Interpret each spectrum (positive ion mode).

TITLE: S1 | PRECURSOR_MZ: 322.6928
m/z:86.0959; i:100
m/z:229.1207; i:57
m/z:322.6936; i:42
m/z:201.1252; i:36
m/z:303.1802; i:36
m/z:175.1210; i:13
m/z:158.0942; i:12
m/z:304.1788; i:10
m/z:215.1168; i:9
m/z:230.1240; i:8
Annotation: By mass alone: 86.0959 C5H12N+. Retention 2.2 min.

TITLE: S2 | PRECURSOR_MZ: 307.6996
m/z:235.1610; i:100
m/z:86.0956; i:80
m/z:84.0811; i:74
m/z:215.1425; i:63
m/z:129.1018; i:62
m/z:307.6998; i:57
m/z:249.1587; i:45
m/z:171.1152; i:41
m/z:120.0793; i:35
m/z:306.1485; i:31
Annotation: By mass alone: 86.0956 C5H12N+, 84.0811 C5H10N+. Retention 2.2 min.

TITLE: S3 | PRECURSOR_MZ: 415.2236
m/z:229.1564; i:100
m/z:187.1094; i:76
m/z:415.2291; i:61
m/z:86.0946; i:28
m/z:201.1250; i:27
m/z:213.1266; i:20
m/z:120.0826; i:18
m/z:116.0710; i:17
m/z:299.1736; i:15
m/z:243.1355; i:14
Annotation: By mass alone: 120.0826 C8H10N+, 116.0710 C5H10NO2+. Retention 2.1 min.

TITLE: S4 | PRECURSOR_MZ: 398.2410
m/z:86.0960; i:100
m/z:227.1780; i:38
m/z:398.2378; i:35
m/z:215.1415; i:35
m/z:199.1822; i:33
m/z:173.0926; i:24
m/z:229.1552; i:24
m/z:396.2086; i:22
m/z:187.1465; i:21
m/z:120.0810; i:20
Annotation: By mass alone: 86.0960 C5H12N+. Retention 2.3 min.

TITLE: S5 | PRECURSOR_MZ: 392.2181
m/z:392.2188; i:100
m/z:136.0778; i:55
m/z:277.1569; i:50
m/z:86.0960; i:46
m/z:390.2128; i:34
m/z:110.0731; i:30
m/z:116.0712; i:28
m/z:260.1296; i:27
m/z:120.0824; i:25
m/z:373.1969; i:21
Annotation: Likely formula C20H29N3O5 ([M+H]+, ion C20H30N3O5+). Class: Carboxylic acids and derivatives. This scan alone may not settle the call. Retention 2.2 min.
Assigned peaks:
- 86.0960 C5H12N+
- 116.0712 C5H10NO2+
- 120.0824 C8H10N+
- 136.0778 C8H10NO+
- 260.1296 C15H18NO3+
- 277.1569 C15H21N2O3+
- 392.2188 C20H30N3O5+ (precursor)

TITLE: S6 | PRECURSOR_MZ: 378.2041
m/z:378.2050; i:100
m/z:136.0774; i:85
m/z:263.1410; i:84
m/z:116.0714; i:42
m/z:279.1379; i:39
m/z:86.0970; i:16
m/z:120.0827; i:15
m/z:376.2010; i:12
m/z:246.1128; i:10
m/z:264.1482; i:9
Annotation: [M+H]+ of C19H27N3O5; a weak lead is Val-Tyr-Pro, CC(C)C(N)C(=O)NC(Cc1ccc(O)cc1)C(=O)N1CCCC1C(=O)O or something close to it. Retention 2.1 min.
Assigned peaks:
- 86.0970 C5H12N+
- 116.0714 C5H10NO2+
- 120.0827 C8H10N+
- 136.0774 C8H10NO+
- 246.1128 C14H16NO3+
- 263.1410 C14H19N2O3+
- 378.2050 C19H28N3O5+ (precursor)
Candidates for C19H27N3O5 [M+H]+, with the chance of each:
- 13% Val-Tyr-Pro, CC(C)C(N)C(=O)NC(Cc1ccc(O)cc1)C(=O)N1CCCC1C(=O)O
- 4% Tyr-Val-Pro, CC(C)C(NC(=O)C(N)Cc1ccc(O)cc1)C(=O)N1CCCC1C(=O)O
- 83% something else

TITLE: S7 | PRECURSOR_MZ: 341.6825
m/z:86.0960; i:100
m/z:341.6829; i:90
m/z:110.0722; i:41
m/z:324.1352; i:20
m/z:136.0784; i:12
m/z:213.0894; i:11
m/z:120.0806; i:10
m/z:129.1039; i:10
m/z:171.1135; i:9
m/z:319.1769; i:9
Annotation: By mass alone: 129.1039 C6H13N2O+, 86.0960 C5H12N+. Retention 2.1 min.

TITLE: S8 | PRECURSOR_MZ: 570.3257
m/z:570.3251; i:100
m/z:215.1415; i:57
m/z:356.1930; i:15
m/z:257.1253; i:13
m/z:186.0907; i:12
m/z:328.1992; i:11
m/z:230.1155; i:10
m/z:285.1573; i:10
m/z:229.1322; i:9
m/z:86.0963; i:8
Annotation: Likely formula C25H43N7O8 ([M+H]+, ion C25H44N7O8+). Retention 2.2 min.
Assigned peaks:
- 86.0963 C5H12N+
- 215.1415 C10H19N2O3+
- 570.3251 C25H44N7O8+ (precursor)

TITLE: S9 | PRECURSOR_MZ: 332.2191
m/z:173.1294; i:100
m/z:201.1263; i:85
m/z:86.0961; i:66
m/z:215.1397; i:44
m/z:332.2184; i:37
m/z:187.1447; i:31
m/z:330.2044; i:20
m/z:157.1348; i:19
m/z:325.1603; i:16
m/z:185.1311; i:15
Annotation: Tentative composition C15H30N3O5+. Retention 2.3 min.
Assigned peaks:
- 86.0961 C5H12N+
- 157.1348 C8H17N2O+
- 173.1294 C8H17N2O2+
- 187.1447 C9H19N2O2+
- 215.1397 C10H19N2O3+
- 332.2184 C15H30N3O5+ (precursor)
Candidates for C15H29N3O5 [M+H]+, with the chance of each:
- 21% Ser-Ile-Ile, CCC(C)C(NC(=O)C(NC(=O)C(N)CO)C(C)CC)C(=O)O
- 15% Ser-Leu-Leu, CC(C)CC(NC(=O)C(CC(C)C)NC(=O)C(N)CO)C(=O)O
- 7% Ser-Leu-Ile, CCC(C)C(NC(=O)C(CC(C)C)NC(=O)C(N)CO)C(=O)O
- 7% Ser-Ile-Leu, CCC(C)C(NC(=O)C(N)CO)C(=O)NC(CC(C)C)C(=O)O
- 4% Thr-Val-Leu, CC(C)CC(NC(=O)C(NC(=O)C(N)C(C)O)C(C)C)C(=O)O
- 46% something else

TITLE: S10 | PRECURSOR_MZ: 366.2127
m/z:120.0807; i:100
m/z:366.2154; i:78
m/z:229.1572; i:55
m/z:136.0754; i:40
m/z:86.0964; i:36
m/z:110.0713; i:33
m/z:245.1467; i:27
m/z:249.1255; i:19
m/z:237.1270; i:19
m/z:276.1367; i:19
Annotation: Likely formula C17H27N5O4 ([M+H]+, ion C17H28N5O4+). This scan alone may not settle the call. Retention 2.0 min.
Assigned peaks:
- 86.0964 C5H12N+
- 110.0713 C5H8N3+
- 120.0807 C8H10N+
- 136.0754 C8H10NO+
- 229.1572 C11H21N2O3+
- 249.1255 C13H17N2O3+
- 276.1367 C14H18N3O3+ loss of C3H10N2O
- 366.2154 C17H28N5O4+ (precursor)
Candidates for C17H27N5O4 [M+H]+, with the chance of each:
- 6% CCC(C)C(NC(=O)C1CCCN1C(=O)C(N)Cc1cnc[nH]1)C(=O)O
- 4% CC(C)CC(NC(=O)C1CCCN1C(=O)C(N)Cc1cnc[nH]1)C(=O)O
- 90% something else

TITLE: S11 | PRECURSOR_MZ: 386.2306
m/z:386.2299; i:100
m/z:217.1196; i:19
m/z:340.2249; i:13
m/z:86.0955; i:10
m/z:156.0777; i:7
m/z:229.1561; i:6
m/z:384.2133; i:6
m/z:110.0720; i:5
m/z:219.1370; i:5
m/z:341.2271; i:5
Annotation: Tentative composition C18H32N3O6+. This scan alone may not settle the call. Retention 2.1 min.
Assigned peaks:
- 86.0955 C5H12N+
- 110.0720 C5H8N3+
- 156.0777 C6H10N3O2+
- 217.1196 C9H17N2O4+
- 229.1561 C11H21N2O3+
- 340.2249 C17H30N3O4+ loss of CH2O2
- 386.2299 C18H32N3O6+ (precursor)

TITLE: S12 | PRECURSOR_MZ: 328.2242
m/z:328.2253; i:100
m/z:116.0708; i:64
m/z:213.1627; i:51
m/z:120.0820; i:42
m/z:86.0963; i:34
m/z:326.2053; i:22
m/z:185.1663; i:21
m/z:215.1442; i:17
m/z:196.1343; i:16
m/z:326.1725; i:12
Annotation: [M+H]+ of C16H29N3O4; a weak lead is Ile-Val-Pro, CCC(C)C(N)C(=O)NC(C(=O)N1CCCC1C(=O)O)C(C)C or something close to it. Retention 2.2 min.
Assigned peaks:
- 86.0963 C5H12N+
- 116.0708 C5H10NO2+
- 120.0820 C8H10N+
- 185.1663 C10H21N2O+
- 196.1343 C11H18NO2+
- 213.1627 C11H21N2O2+
- 215.1442 C15H19O+
- 328.2253 C16H30N3O4+ (precursor)
Candidates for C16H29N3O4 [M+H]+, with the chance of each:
- 6% Leu-Val-Pro, CC(C)CC(N)C(=O)NC(C(=O)N1CCCC1C(=O)O)C(C)C
- 6% Ile-Val-Pro, CCC(C)C(N)C(=O)NC(C(=O)N1CCCC1C(=O)O)C(C)C
- 88% something else

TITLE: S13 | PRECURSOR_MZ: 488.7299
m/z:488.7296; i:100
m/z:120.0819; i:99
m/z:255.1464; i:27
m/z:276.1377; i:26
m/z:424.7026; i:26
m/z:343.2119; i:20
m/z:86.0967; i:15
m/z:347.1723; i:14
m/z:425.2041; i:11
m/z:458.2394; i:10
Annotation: By mass alone: 120.0819 C8H10N+, 86.0967 C5H12N+. Retention 2.1 min.

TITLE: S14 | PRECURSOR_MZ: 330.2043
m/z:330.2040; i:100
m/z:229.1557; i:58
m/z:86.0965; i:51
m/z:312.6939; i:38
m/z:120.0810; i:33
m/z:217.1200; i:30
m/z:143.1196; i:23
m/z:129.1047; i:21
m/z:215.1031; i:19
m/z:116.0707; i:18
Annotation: Tentative composition C15H28N3O5+. Retention 2.0 min.
Assigned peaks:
- 86.0965 C5H12N+
- 116.0707 C5H10NO2+
- 120.0810 C8H10N+
- 143.1196 C7H15N2O+
- 215.1031 C9H15N2O4+
- 217.1200 C9H17N2O4+
- 229.1557 C11H21N2O3+
- 330.2040 C15H28N3O5+ (precursor)

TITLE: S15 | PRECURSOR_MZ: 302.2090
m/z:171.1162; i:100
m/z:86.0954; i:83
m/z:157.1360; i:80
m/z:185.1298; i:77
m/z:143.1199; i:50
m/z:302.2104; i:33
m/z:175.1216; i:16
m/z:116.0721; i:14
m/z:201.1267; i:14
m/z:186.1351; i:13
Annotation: Likely formula C14H27N3O4 ([M+H]+, ion C14H28N3O4+). Retention 2.2 min.

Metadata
Organism or sample type: Mus musculus
Acquired on: maXis
Treatment: high-fat diet
Material: feces
Strain: C57Bl/6
Method: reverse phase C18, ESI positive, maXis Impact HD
Antibiotics: none
Genotype: Cd8a knockout
Extract: ethanol-water (9:1)
Health: obese, CD8KO
Time: 11 months
Project: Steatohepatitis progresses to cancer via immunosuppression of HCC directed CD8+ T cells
